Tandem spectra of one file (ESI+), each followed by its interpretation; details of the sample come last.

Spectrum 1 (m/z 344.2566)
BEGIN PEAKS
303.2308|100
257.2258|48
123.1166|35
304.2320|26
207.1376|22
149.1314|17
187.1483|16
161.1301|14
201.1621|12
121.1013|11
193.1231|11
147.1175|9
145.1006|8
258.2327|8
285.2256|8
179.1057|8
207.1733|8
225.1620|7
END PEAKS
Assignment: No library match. Tentative formulas, best first: C22H34NO2+ (82% of fragment height). Small ions: 149.1314 C11H17+, 123.1166 C9H15+, 121.1013 C9H13+. RT = 328 s

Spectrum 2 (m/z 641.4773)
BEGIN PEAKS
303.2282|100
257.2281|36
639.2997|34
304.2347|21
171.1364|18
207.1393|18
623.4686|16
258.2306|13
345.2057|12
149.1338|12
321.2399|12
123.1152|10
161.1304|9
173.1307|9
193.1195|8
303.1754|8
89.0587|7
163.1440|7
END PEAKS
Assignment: Ion formula C40H65O6+; adduct and structure open. This scan alone may not settle the call. Much of the strong signal is not assigned to this ion. RT = 328 s

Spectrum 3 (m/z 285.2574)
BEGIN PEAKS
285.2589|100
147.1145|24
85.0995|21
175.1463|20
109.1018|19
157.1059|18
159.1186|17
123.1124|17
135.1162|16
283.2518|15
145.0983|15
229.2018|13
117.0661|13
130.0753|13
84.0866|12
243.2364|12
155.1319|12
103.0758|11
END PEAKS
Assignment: Tentative composition C21H33+. Another ion of the same compound would help confirm this. Much of the strong signal is not assigned to this ion. RT = 440 s

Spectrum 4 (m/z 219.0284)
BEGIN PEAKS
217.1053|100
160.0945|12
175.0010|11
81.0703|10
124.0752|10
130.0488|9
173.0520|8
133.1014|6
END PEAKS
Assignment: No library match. No formula scored well. Small ions: 130.0488 C5H8NO3+. RT = 58 s

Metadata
Organism or sample type: Homo sapiens
Instrument: maXis
Study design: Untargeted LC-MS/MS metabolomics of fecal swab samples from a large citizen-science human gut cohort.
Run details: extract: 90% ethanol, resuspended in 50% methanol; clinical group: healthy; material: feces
Project: AmericanGut3K dataset
